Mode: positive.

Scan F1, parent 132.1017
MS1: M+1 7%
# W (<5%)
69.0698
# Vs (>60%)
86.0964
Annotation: Ion C6H14NO2+, likely [M+H]+ of C6H13NO2; structure open. Class: Carboxylic acids and derivatives. Retention 7.8 min. Collision energy 40.
Candidates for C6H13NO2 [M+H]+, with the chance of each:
- Leucine, CC(C)CC(N)C(=O)O (36%)
- Isoleucine, CCC(C)C(N)C(=O)O (8%)
- Norleucine, CCCCC(N)C(=O)O (3%)
- something else (53%)
Peak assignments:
- 69.0698 = C5H9+ (CH5NO2 lost)
- 86.0964 = C5H12N+ (CH2O2 lost)

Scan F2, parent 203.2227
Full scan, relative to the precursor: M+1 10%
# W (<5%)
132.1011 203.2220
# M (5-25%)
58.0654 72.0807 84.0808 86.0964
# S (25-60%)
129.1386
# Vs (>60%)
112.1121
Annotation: The ion is C10H27N4+. Some main peaks are unassigned, so the spectrum may be mixed. Retention 7.8 min. Collision energy 40.

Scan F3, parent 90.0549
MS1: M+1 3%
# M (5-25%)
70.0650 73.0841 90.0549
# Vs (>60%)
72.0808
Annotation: The ion is C3H8NO2+. Some main peaks are unassigned, so the spectrum may be mixed. Retention 7.8 min. Collision energy 40.

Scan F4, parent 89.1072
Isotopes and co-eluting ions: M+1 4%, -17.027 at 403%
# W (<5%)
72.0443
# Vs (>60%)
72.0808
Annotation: Tentatively Putrescine, NCCCCN or a related isomer (C4H12N2, [M+H]+). Retention 7.8 min. Collision energy 40.
Candidates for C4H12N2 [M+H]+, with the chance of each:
- Putrescine, NCCCCN (46%)
- something else (54%)
Peak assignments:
- 72.0808 = C4H10N+ (NH3 lost)

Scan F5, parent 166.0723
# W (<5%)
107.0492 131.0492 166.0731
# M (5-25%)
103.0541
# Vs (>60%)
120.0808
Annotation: Tentative composition C6H8N5O+. Some main peaks are unassigned, so the spectrum may be mixed. The spectrum may be mixed. Retention 7.9 min. Collision energy 40.

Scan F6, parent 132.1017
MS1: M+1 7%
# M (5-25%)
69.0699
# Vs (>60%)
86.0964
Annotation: Ion C6H14NO2+, likely [M+H]+ of C6H13NO2; structure open. Retention 8.0 min. Collision energy 40.
Candidates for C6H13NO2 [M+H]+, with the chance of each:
- Leucine, CC(C)CC(N)C(=O)O (36%)
- Isoleucine, CCC(C)C(N)C(=O)O (8%)
- Norleucine, CCCCC(N)C(=O)O (3%)
- something else (53%)
Peak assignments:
- 69.0699 = C5H9+ (CH5NO2 lost)
- 86.0964 = C5H12N+ (CH2O2 lost)

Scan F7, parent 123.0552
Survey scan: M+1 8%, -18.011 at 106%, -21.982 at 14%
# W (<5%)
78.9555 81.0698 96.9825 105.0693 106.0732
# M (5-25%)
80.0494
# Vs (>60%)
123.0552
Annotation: Ion C6H7N2O+, likely [M+H]+ of C6H6N2O; structure open. This scan alone may not settle the call. Retention 8.0 min. Collision energy 40.
Candidates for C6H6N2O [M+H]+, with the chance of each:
- Isonicotinamide, NC(=O)c1ccncc1 (39%)
- Nicotinamide, NC(=O)c1cccnc1 (24%)
- 4H-pyrrolo[1,2-e][1,2,5]oxadiazine, C1=NOc2cccn2C1 (4%)
- something else (33%)
Peak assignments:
- 80.0494 = C5H6N+ (HNCO lost)
- 123.0552 = precursor

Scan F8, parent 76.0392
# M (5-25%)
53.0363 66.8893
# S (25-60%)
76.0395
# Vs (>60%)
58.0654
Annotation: Tentative composition C2H6NO2+. Some main peaks are unassigned, so the spectrum may be mixed. Retention 8.1 min. Collision energy 40.

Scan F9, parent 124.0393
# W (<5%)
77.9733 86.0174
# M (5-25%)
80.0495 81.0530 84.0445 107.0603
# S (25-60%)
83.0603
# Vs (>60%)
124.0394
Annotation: Tentative composition C6H6NO2+. The spectrum may be mixed. Retention 8.1 min. Collision energy 40.

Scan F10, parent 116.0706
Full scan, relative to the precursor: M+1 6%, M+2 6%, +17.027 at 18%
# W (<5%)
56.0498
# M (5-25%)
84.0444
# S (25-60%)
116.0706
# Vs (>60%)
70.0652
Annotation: Tentatively Proline, O=C(O)C1CCCN1 or a related isomer (C5H9NO2, [M+H]+). Retention 8.2 min. Collision energy 40.
Candidates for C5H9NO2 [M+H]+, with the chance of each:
- Proline, O=C(O)C1CCCN1 (46%)
- something else (54%)
Peak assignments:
- 70.0652 = C4H8N+ (CH2O2 lost)
- 84.0444 = C4H6NO+ (CH4O lost)
- 116.0706 = precursor

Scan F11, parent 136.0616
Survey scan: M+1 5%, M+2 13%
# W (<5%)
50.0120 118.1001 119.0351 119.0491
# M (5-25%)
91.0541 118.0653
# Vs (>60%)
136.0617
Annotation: The ion is C5H6N5+. Retention 8.2 min. Collision energy 40.

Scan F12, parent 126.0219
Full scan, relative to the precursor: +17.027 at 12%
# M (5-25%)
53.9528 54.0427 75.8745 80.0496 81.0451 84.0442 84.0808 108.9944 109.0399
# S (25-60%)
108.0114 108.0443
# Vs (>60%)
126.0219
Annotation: Likely Taurine, NCCS(=O)(=O)O (C2H7NO3S, [M+H]+). Retention 8.3 min. Collision energy 40.

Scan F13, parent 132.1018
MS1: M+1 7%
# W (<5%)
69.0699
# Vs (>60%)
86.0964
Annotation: Ion C6H14NO2+, likely [M+H]+ of C6H13NO2; structure open. Retention 8.4 min. Collision energy 40.
Candidates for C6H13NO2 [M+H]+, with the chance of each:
- Leucine, CC(C)CC(N)C(=O)O (36%)
- Isoleucine, CCC(C)C(N)C(=O)O (8%)
- something else (56%)
Peak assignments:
- 86.0964 = C5H12N+ (CH2O2 lost)

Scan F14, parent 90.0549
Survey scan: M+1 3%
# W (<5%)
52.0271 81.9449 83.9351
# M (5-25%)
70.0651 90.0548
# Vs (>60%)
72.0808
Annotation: The ion is C3H8NO2+. Some main peaks are unassigned, so the spectrum may be mixed. Retention 8.4 min. Collision energy 40.

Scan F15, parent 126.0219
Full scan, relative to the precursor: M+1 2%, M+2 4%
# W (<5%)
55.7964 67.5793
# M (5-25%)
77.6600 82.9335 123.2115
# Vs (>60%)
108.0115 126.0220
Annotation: Ion C2H8NO3S+, likely [M+H]+ of C2H7NO3S; structure open. This scan alone may not settle the call. Retention 8.5 min. Collision energy 40.
Candidates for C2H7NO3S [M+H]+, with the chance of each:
- Taurine, NCCS(=O)(=O)O (43%)
- 2-amino-1-hydroxyethanesulfinic acid, NCC(O)S(=O)O (18%)
- 1-amino-2-hydroxyethanesulfinic acid, NC(CO)S(=O)O (10%)
- something else (29%)
Peak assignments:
- 108.0115 = C2H6NO2S+ (H2O lost)
- 126.0220 = precursor

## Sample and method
Organism: Mus musculus
Acquired on: Thermo Q Exactive Orbitrap
Study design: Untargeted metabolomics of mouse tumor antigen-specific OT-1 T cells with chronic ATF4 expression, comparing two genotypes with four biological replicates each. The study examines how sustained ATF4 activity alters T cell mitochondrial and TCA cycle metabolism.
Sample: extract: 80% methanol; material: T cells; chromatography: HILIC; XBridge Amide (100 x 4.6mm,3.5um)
